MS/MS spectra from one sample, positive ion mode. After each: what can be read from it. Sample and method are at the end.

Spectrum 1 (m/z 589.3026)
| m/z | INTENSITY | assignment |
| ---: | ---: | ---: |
| 589.306 | 100 | precursor |
| 587.295 | 13 |  |
| 466.234 | 29 |  |
| 465.226 | 50 | C28H33O6+ |
| 464.219 | 68 |  |
| 421.237 | 17 |  |
| 406.206 | 14 |  |
| 348.208 | 28 | C22H26N3O+ |
| 346.196 | 41 | C15H28N3O6+ |
| 343.165 | 27 | C19H23N2O4+ |
| 333.179 | 15 |  |
| 332.176 | 8 | C21H22N3O+ |
| 318.159 | 11 | C20H20N3O+ |
| 211.122 | 9 | C14H15N2+ |
-> Best ion formula, uncertain: C33H41N4O6+. Likely class: Tetrapyrroles and derivatives. RT 4.1 min.
Possible structures for C33H40N4O6 [M+H]+ (probability): 0.39 C=CC1=C(C)C(CC2=NC(=Cc3[nH]c(CC4NC(=O)C(C)=C4CC)c(C)c3CCC(=O)O)C(CCC(=O)O)=C2C)NC1=O; 0.61 other

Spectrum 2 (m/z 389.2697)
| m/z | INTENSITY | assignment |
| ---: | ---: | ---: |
| 389.267 | 80 | precursor |
| 372.257 | 15 |  |
| 371.256 | 57 | C24H35O3+ loss of H2O |
| 354.250 | 25 |  |
| 353.248 | 100 | C24H33O2+ loss of 2 H2O |
| 336.239 | 9 |  |
| 335.239 | 33 | C24H31O+ loss of 3 H2O |
| 271.171 | 10 | C18H23O2+ |
| 245.158 | 15 |  |
| 243.137 | 9 | C16H19O2+ |
| 229.164 | 11 |  |
| 207.115 | 8 |  |
| 183.121 | 8 |  |
| 143.084 | 13 |  |
-> Composition C24H37O4+; not identified further. Likely class: Steroids and steroid derivatives. This scan alone may not settle the call. RT 4.2 min.
Possible structures (probability): 0.09 3,12-Diketocholanic acid, CC(CCC(=O)O)C1CCC2C3CCC4CC(=O)CCC4(C)C3CC(=O)C12C as [M+H]+; 0.03 CC(CCC(=O)O)C1CCC2C3C(O)C(O)C4CC(O)CCC4(C)C3CC(O)C12C as [M+H-2H2O]+; 0.88 other

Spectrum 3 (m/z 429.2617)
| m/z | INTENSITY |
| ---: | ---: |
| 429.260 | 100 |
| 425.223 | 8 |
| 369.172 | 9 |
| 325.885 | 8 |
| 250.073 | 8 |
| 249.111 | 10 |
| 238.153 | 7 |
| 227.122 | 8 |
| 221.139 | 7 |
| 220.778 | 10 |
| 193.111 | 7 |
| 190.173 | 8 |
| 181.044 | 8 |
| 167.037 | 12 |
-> Best ion formula, uncertain: C24H38NaO5+. This scan alone may not settle the call. RT 4.2 min.

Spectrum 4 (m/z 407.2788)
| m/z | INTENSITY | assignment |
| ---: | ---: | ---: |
| 407.282 | 12 | precursor |
| 390.273 | 17 |  |
| 389.269 | 34 | C24H37O4+ loss of H2O |
| 372.259 | 9 |  |
| 371.254 | 23 |  |
| 354.249 | 17 |  |
| 353.249 | 100 | C24H33O2+ loss of 3 H2O |
| 335.238 | 21 | C24H31O+ loss of H8O4 |
| 307.243 | 28 | C23H31+ |
| 243.138 | 18 |  |
| 231.176 | 9 | C16H23O+ |
| 211.144 | 8 |  |
| 197.138 | 16 |  |
| 157.103 | 11 |  |
-> [M+H]+ of C24H38O5; best candidate, uncertain: 3-alpha-7-beta-12-keto, CC(CCC(=O)O)C1CCC2C3C(O)CC4CC(O)CCC4(C)C3CC(=O)C12C. Likely class: Steroids and steroid derivatives. RT 4.2 min.
Possible structures for C24H38O5 [M+H]+ (probability): 0.55 3-alpha-7-beta-12-keto, CC(CCC(=O)O)C1CCC2C3C(O)CC4CC(O)CCC4(C)C3CC(=O)C12C; 0.05 3alpha,12beta-Dihydroxy-11-oxo-5beta-cholan-24-oic Acid, CC(CCC(=O)O)C1CCC2C3CCC4CC(O)CCC4(C)C3C(=O)C(O)C12C; 0.04 CC(CCC(=O)O)C1CC(=O)C2C3CCC4CC(O)CCC4(C)C3CC(O)C12C; 0.36 other

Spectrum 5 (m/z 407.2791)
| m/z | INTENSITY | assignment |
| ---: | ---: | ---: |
| 407.284 | 37 | precursor |
| 390.271 | 21 |  |
| 389.266 | 72 |  |
| 371.258 | 43 | C24H35O3+ loss of 2 H2O |
| 354.250 | 16 |  |
| 353.249 | 100 | C24H33O2+ loss of 3 H2O |
| 325.249 | 15 |  |
| 271.164 | 9 |  |
| 259.170 | 12 | C17H23O2+ |
| 243.139 | 19 |  |
| 231.170 | 14 |  |
| 213.168 | 15 |  |
| 199.147 | 10 | C15H19+ |
| 145.101 | 11 | C11H13+ |
-> Composition C24H39O5+; not identified further. This scan alone may not settle the call. RT 4.3 min.

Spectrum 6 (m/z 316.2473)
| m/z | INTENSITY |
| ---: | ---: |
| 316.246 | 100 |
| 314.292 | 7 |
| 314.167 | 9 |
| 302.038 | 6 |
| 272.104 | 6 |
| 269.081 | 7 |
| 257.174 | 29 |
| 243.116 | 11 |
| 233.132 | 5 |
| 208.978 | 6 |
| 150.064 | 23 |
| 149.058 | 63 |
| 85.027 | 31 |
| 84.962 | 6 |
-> Best ion formula, uncertain: C17H34NO4+. RT 4.3 min.

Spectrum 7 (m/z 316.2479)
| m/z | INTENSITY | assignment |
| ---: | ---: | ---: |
| 316.248 | 100 | precursor |
| 293.028 | 4 |  |
| 280.020 | 5 |  |
| 271.154 | 6 |  |
| 257.202 | 5 |  |
| 257.179 | 5 |  |
| 219.019 | 5 |  |
| 155.143 | 5 | C10H19O+ |
| 149.059 | 45 | C9H9O2+ |
| 144.101 | 5 | C7H14NO2+ |
| 136.918 | 4 |  |
| 105.037 | 4 |  |
| 86.036 | 6 |  |
| 85.026 | 12 |  |
-> Best ion formula, uncertain: C17H34NO4+. Likely class: Fatty Acyls. RT 4.3 min.

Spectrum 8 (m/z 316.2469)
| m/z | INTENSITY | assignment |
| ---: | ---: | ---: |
| 316.247 | 100 | precursor |
| 307.910 | 3 |  |
| 291.908 | 3 |  |
| 258.172 | 5 | C13H24NO4+ loss of C4H10 |
| 257.171 | 3 |  |
| 213.066 | 3 |  |
| 185.117 | 3 | C10H17O3+ |
| 155.142 | 5 |  |
| 150.062 | 4 |  |
| 149.057 | 22 |  |
| 149.035 | 6 |  |
| 115.110 | 3 |  |
| 85.027 | 42 | C4H5O2+ |
| 83.083 | 3 |  |
-> Best ion formula, uncertain: C17H34NO4+. Likely class: Fatty Acyls. RT 4.3 min.

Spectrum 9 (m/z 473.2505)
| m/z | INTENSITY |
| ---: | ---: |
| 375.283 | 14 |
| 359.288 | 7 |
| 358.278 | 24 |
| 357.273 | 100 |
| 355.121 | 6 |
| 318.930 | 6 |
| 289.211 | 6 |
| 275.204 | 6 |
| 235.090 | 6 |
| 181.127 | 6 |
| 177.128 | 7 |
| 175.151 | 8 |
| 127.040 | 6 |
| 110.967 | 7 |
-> By mass alone: 127.040 C6H7O3+. Candidate ion formulas, none certain: C23H41N2O4S2+ (score 0.15, explains 72%). RT 4.4 min.

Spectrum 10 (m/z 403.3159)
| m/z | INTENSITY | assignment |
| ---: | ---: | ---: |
| 403.316 | 50 | precursor |
| 386.310 | 24 |  |
| 385.306 | 100 | C21H41N2O4+ loss of H2O |
| 367.296 | 10 | C21H39N2O3+ loss of 2 H2O |
| 349.288 | 11 | C21H37N2O2+ loss of 3 H2O |
| 257.190 | 10 | C18H25O+ |
| 253.193 | 13 |  |
| 239.172 | 7 |  |
| 227.175 | 12 | C12H23N2O2+ |
| 215.181 | 9 | C16H23+ |
| 213.165 | 10 | C16H21+ |
| 171.113 | 8 | C8H15N2O2+ |
| 135.114 | 7 |  |
| 129.091 | 21 | C7H13O2+ |
-> Best ion formula, uncertain: C21H43N2O5+. This scan alone may not settle the call. RT 4.4 min.

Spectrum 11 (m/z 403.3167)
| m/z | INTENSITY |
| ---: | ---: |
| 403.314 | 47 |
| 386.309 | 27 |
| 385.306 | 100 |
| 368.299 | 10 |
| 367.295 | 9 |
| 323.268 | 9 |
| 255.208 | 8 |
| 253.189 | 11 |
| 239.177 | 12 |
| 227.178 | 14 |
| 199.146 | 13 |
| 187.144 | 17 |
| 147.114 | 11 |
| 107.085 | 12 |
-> Losses from the precursor: H2O to 385.306. Candidate ion formulas, none certain: C21H43N2O5+ (score 0.73, explains 69%). Top candidate: [M+H]+ of C21H42N2O5. Under C21H43N2O5+: fragments: 385.306 C21H41N2O4+, 367.295 C21H39N2O3+, 323.268 C19H35N2O2+, 255.208 C14H27N2O2+, 199.146 C10H19N2O2+, 187.144 C9H19N2O2+, 147.114 C6H15N2O2+, 107.085 C8H11+. RT 4.5 min.

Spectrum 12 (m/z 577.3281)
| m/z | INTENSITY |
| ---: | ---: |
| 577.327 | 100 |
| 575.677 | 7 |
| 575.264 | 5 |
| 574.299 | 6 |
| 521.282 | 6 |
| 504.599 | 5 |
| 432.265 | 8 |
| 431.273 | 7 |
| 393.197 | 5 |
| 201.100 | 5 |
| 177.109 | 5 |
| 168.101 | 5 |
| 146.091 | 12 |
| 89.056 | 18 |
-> Losses from the precursor: C6H10O4 to 431.273. By mass alone: 146.091 C5H12N3O2+. RT 4.5 min.

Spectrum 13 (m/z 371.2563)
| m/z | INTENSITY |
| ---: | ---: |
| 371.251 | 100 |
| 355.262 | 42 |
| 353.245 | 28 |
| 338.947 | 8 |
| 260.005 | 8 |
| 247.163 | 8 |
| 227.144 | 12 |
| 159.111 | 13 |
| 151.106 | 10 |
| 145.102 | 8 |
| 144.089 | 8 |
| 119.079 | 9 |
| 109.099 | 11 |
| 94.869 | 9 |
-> Losses from the precursor: H2O to 353.245. By mass alone: 145.102 C11H13+. RT 4.5 min.

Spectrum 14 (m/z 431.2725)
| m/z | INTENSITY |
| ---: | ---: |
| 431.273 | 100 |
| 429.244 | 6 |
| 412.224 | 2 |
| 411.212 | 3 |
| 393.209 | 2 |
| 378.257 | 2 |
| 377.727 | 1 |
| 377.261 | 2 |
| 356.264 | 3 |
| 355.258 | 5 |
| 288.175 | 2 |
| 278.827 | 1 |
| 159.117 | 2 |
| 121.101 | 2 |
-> By mass alone: 159.117 C12H15+, 121.101 C9H13+. RT 4.5 min.

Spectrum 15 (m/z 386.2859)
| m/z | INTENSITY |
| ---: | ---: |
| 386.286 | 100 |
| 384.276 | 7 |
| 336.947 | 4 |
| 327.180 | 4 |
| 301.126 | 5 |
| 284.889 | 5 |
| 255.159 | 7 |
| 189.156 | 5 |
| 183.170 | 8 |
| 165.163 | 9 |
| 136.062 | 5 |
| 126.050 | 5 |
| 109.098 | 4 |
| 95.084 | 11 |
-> Not annotated. RT 4.7 min.

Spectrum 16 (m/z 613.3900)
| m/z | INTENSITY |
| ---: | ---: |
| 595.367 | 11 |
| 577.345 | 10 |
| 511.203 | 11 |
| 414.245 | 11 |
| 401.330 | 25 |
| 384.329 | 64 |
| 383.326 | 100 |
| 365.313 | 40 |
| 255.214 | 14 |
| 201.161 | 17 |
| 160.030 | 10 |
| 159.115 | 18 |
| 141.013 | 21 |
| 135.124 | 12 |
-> Composition C33H57O10+; not identified further. This scan alone may not settle the call. Some main peaks are unassigned, so the spectrum may be mixed. RT 4.8 min.

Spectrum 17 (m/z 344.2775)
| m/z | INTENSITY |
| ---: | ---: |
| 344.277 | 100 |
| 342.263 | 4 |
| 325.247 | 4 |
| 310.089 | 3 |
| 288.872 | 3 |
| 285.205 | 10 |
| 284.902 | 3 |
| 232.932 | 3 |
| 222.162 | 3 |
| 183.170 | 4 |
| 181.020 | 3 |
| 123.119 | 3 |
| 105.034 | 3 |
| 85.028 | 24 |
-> Composition C19H38NO4+; not identified further. This scan alone may not settle the call. RT 4.9 min.

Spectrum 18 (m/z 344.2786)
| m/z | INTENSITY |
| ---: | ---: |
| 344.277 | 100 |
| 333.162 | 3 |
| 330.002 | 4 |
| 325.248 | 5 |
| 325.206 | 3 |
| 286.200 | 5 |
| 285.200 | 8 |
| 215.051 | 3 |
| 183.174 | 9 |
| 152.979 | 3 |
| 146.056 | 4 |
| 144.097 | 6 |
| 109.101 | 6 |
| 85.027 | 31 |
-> Composition C19H38NO4+; not identified further. RT 4.9 min.

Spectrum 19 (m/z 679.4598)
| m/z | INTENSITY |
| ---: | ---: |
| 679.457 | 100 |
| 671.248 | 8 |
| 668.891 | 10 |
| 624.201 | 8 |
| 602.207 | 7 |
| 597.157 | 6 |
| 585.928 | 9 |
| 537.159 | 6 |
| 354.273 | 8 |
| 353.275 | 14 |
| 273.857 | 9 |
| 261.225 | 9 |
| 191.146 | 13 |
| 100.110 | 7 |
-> Best ion formula, uncertain: C33H68NaO12+. Another ion of the same compound would help confirm this. RT 5.1 min.

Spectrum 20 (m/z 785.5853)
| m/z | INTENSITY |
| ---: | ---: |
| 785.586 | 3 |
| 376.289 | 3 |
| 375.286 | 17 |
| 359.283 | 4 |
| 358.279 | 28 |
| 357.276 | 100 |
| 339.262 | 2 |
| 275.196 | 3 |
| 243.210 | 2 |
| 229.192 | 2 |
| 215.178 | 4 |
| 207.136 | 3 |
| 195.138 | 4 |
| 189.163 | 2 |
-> Best ion formula, uncertain: C48H79O8+. What was isolated is the M+2 isotope of that ion. RT 5.2 min.

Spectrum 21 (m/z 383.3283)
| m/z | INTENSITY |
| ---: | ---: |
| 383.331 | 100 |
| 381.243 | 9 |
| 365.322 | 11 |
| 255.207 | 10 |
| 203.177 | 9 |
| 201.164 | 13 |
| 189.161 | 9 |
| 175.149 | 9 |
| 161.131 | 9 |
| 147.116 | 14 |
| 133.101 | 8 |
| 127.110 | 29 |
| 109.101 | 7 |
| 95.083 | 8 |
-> Composition C27H43O+; not identified further. This scan alone may not settle the call. RT 5.3 min.

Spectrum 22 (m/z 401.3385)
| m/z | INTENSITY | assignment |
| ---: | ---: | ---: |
| 401.333 | 14 |  |
| 399.318 | 9 |  |
| 384.333 | 21 |  |
| 383.329 | 100 | C27H43O+ loss of H2O |
| 365.316 | 15 |  |
| 203.180 | 7 | C15H23+ |
| 201.161 | 16 |  |
| 189.163 | 15 | C14H21+ |
| 161.129 | 7 |  |
| 149.130 | 7 |  |
| 147.115 | 9 |  |
| 133.102 | 11 | C10H13+ |
| 127.112 | 15 | C8H15O+ |
| 121.102 | 7 | C9H13+ |
-> Composition C27H45O2+; not identified further. This scan alone may not settle the call. RT 5.3 min.
Possible structures for C27H44O2 [M+H]+ (probability): 0.20 alfacalcidol, C=C1C(=CC=C2CCCC3(C)C2CCC3C(C)CCCC(C)C)CC(O)CC1O; 0.13 3beta-hydroxy-5-cholesten-26-al, CC(C=O)CCCC(C)C1CCC2C3CC=C4CC(O)CCC4(C)C3CCC12C; 0.05 25-epoxycholesterol, CC(CCC1OC1(C)C)C1CCC2C3CC=C4CC(O)CCC4(C)C3CCC12C; 0.62 other

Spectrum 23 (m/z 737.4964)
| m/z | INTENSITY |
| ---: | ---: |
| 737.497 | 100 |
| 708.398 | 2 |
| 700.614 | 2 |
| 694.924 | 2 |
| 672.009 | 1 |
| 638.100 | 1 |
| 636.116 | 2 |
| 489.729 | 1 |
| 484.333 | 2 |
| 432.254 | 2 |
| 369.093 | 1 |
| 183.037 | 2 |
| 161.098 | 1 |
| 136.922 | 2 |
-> Best ion formula, uncertain: C36H74NaO13+. Another ion of the same compound would help confirm this. RT 5.4 min.

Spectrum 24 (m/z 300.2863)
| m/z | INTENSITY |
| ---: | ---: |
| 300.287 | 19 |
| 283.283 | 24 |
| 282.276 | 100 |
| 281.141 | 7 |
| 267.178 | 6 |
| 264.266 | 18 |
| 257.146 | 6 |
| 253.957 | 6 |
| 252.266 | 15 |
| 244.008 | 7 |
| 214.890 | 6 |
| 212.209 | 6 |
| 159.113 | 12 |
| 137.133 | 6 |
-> Losses from the precursor: H2O to 282.276, 2 H2O to 264.266. RT 5.4 min.

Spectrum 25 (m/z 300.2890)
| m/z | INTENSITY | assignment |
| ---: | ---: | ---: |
| 289.089 | 9 |  |
| 284.290 | 16 |  |
| 283.285 | 10 |  |
| 282.280 | 100 | C18H36NO+ loss of H2O |
| 279.052 | 10 |  |
| 270.020 | 7 |  |
| 263.230 | 7 |  |
| 263.142 | 9 |  |
| 258.247 | 9 |  |
| 252.265 | 16 |  |
| 235.005 | 8 |  |
| 207.026 | 8 |  |
| 97.106 | 7 |  |
| 95.088 | 8 |  |
-> Likely formula C18H37NO2 ([M+H]+, ion C18H38NO2+). RT 5.6 min.

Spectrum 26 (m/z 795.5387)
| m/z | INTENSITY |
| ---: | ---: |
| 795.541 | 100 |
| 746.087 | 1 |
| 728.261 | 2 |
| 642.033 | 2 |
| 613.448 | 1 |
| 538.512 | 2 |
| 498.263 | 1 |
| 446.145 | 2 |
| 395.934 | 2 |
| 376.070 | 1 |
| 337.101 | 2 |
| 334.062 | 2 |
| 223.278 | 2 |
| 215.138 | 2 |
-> Best ion formula, uncertain: C39H80NaO14+. Another ion of the same compound would help confirm this. RT 5.7 min.

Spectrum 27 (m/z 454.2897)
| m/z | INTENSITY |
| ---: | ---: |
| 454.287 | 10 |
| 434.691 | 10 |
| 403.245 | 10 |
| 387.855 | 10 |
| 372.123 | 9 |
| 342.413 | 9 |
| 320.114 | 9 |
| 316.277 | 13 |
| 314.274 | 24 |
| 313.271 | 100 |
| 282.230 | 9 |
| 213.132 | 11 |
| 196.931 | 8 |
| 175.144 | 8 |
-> Composition C21H45NO7P+; not identified further. This scan alone may not settle the call. RT 5.7 min.

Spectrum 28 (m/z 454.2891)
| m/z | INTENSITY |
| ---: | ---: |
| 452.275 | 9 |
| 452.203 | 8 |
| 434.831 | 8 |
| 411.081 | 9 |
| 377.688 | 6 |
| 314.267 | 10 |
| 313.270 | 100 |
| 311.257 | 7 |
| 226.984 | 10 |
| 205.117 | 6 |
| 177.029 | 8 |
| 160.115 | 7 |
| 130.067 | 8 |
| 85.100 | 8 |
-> Composition C21H45NO7P+; not identified further. This scan alone may not settle the call. RT 5.7 min.

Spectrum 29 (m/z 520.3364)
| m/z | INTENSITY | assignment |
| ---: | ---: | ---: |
| 520.336 | 100 | precursor |
| 503.330 | 14 |  |
| 498.009 | 8 |  |
| 487.015 | 9 |  |
| 464.020 | 8 |  |
| 433.234 | 8 | C21H38O7P+ loss of C5H13N |
| 261.921 | 9 |  |
| 242.046 | 10 |  |
| 210.186 | 8 | C13H24NO+ |
| 196.191 | 8 |  |
| 185.082 | 8 | C9H13O4+ |
| 184.073 | 91 | C5H15NO4P+ |
| 124.997 | 11 |  |
| 104.105 | 26 |  |
-> Tentatively the lipid LPC 18:2 (C26H50NO7P, [M+H]+). RT 5.8 min.

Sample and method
Source: Homo sapiens
Mass spectrometer: impact
Study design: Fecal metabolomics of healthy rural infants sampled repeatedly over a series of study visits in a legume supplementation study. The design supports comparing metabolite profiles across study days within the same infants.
Extract: ethanol-water (9:1)
Material: feces
Clinical group: healthy
Method: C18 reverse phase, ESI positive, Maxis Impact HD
Time: day 18
Dataset: Malawi Legume Study
Accession: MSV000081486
